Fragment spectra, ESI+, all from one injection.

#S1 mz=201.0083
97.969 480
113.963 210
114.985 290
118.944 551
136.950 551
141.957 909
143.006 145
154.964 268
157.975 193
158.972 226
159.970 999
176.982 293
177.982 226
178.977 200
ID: Likely inorganic or metal-containing ion. Confidence 0.65. RT = 0.6 min

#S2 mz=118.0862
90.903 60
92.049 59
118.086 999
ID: Best ion formula, uncertain: C5H12NO2+. A better scan would help confirm this. RT = 0.4 min

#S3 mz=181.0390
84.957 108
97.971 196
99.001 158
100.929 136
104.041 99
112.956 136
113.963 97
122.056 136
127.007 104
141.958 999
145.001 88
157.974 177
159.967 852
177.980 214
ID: Likely inorganic or metal-containing ion. A better scan would help confirm this. Confidence 0.78. RT = 0.4 min

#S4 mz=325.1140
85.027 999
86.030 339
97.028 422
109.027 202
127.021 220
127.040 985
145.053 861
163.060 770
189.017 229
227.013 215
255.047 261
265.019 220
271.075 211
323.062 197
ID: Neutral losses: C6H10O5 to 163.060. Peaks explained: 163.060 C6H11O5+, 97.028 C5H5O2+. Composition C12H21O10+; not identified further. Much of the strong signal is not assigned to this ion. RT = 0.3 min

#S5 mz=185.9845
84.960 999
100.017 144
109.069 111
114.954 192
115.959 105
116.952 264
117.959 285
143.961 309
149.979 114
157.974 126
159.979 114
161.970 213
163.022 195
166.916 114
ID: Likely inorganic or metal-containing ion. Confidence 0.65. RT = 1.2 min

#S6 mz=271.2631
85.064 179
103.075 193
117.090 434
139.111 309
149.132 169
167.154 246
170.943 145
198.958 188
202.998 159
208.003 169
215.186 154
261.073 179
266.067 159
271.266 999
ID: No annotation. RT = 0.4 min

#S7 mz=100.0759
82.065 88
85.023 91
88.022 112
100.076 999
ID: Neutral losses: H2O to 82.065. Likely formula C5H9NO ([M+H]+, ion C5H10NO+). RT = 1.3 min

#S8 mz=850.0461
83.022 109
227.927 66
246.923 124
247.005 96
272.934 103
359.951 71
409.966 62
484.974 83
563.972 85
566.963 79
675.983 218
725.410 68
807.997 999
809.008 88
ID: Neutral losses: C3H6 to 807.997. Fragment formulas: 807.997 C33H19KN7O10S3+, 246.923 C3KN2O9+, 227.927 C3H2NO7S2+. Best ion formula, uncertain: C36H25KN7O10S3+. Confidence 0.58. RT = 1.4 min

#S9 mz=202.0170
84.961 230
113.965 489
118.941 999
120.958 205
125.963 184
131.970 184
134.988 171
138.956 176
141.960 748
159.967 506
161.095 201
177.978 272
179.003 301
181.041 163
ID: Likely inorganic or metal-containing ion. Confidence 0.65. RT = 0.7 min

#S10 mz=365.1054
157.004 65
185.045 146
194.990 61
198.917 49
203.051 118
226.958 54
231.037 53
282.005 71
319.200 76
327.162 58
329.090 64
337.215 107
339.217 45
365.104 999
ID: Best ion formula, uncertain: C12H22NaO11+. RT = 0.3 min

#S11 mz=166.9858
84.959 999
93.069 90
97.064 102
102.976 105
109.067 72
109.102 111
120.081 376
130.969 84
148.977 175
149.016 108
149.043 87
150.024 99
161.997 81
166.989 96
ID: Likely inorganic or metal-containing ion. A better scan would help confirm this. Confidence 0.76. RT = 1.1 min

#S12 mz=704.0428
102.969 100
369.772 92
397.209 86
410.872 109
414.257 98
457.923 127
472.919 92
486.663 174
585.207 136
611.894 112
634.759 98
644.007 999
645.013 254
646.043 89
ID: Candidate ion formulas, none certain: C19H22ClF3N3O20+ (55% of fragment height). RT = 1.3 min

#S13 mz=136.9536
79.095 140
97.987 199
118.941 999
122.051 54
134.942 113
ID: Likely inorganic or metal-containing ion. Confidence 0.65. RT = 1.3 min

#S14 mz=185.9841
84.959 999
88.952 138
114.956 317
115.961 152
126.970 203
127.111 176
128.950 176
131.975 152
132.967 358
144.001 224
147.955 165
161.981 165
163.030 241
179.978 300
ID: Likely inorganic or metal-containing ion. Confidence 0.65. RT = 0.6 min

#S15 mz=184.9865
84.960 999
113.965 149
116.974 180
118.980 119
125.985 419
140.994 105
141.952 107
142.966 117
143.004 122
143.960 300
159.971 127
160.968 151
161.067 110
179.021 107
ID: Likely inorganic or metal-containing ion. Confidence 0.65. RT = 0.7 min

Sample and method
Mass spectrometer: maXis 4G
Sample metadata: run type: blank
Project: Nobel twin study blood plasma
